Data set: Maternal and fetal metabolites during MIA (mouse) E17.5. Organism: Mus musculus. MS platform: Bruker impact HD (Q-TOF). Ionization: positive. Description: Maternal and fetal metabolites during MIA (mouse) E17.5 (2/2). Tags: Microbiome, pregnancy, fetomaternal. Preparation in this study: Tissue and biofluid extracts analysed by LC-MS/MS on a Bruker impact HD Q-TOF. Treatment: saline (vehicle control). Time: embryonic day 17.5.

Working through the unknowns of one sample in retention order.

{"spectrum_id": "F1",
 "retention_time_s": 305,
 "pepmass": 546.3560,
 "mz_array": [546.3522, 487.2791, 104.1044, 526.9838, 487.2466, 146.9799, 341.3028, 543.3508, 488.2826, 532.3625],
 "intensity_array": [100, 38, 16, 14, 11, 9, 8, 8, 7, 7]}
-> Ion formula C26H54NNaO7P+; adduct and structure open. This scan alone may not settle the call.

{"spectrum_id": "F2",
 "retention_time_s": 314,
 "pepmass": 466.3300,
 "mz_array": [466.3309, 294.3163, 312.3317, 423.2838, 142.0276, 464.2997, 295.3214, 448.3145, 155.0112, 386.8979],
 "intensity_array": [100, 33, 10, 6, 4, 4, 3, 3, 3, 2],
 "ion": ["C23H49NO6P+ precursor", "C20H40N+ (C3H9O6P lost)", "", "C21H44O6P+ (C2H5N lost)", "", "", "", "", "C3H8O5P+", ""]}
-> Likely the lipid LPE O-18:1 (C23H48NO6P, [M+H]+).

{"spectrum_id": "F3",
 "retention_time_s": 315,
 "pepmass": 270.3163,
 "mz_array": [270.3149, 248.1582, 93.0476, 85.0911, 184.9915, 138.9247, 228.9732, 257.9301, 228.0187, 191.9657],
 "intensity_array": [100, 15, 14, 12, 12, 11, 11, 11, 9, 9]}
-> Tentative composition C18H40N+. This scan alone may not settle the call.

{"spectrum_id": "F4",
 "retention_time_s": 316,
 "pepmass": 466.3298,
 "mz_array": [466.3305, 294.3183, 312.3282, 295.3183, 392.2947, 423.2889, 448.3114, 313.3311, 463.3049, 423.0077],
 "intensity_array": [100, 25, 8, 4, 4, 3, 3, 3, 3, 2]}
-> Ion formula C23H49NO6P+; adduct and structure open.

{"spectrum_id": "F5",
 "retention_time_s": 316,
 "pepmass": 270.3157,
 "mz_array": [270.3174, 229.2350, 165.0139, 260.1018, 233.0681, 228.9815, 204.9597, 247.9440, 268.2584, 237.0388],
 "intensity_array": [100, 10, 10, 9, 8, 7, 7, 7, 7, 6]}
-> Tentative composition C18H40N+.

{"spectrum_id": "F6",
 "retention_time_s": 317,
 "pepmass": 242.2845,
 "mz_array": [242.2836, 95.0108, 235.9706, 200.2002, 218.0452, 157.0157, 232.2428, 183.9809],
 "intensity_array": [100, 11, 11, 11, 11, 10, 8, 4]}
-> Tentative composition C16H36N+.

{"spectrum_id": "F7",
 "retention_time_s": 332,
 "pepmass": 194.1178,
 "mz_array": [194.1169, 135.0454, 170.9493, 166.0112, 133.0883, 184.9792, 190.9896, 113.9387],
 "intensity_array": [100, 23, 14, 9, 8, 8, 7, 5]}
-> Ion C11H16NO2+, likely [M+H]+ of C11H15NO2; structure open.

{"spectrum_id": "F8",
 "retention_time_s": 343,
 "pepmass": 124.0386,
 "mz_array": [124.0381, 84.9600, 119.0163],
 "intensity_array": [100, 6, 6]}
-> Tentative composition C6H6NO2+. This scan alone may not settle the call.

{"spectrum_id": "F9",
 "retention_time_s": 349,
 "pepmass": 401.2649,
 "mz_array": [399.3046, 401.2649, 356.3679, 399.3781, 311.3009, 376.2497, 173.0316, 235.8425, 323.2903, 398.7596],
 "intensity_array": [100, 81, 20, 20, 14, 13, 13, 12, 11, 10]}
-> Ion formula C23H38NaO4+; adduct and structure open. This ion alone may not settle the call. Much of the strong signal is not assigned to this ion.

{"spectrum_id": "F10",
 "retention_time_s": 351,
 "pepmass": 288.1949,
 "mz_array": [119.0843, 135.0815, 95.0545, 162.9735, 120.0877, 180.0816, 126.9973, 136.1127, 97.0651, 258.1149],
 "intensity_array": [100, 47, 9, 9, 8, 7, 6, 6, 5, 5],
 "ion": ["C9H11+ (C9H15NO2 lost)", "C9H11O+ (C9H15NO lost)", "", "", "", "", "", "C9H14N+ (C9H12O2 lost)", "C6H9O+ (C12H17NO lost)", ""]}
-> Ion formula C18H26NO2+; adduct and structure open. This scan alone may not settle the call.

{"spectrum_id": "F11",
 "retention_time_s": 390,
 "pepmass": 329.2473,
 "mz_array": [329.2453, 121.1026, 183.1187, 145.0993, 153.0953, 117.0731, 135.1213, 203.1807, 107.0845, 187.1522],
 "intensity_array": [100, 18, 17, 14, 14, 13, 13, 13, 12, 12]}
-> Ion formula C22H33O2+; adduct and structure open.

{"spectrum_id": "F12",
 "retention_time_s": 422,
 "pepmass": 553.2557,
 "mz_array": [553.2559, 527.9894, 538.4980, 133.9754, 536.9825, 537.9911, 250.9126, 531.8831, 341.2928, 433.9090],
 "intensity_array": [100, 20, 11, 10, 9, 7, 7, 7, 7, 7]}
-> Tentative composition C26H43NaO9P+. This ion alone may not settle the call.

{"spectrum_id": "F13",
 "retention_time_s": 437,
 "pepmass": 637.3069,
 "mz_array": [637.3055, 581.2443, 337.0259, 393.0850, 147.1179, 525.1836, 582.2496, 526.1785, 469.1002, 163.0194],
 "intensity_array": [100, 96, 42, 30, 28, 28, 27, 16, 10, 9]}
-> Neutral losses: C4H8 to 581.2443. Small ions: 147.1179 C11H15+.

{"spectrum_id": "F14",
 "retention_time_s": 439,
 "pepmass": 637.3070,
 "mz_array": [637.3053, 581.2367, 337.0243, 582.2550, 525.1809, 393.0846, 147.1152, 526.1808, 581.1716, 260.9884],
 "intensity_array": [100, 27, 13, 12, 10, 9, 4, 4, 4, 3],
 "ion": ["C33H51O8P2+ precursor", "", "", "", "C25H35O8P2+ (C8H16 lost)", "C15H23O8P2+", "", "", "", "C12H7O3P2+"]}
-> Tentative composition C33H51O8P2+.
Ranked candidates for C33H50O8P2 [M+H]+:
CC(C)(C)c1ccc(OP2(=O)OCC3(CO2)COP(=O)(Oc2ccc(C(C)(C)C)cc2C(C)(C)C)OC3)c(C(C)(C)C)c1 (0.27)
none of these (0.73)

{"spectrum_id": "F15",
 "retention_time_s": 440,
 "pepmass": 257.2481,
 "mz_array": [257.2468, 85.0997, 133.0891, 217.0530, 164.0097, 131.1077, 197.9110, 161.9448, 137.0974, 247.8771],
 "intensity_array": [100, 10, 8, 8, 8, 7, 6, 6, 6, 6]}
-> Ion C16H33O2+, likely [M+H]+ of C16H32O2; structure open.
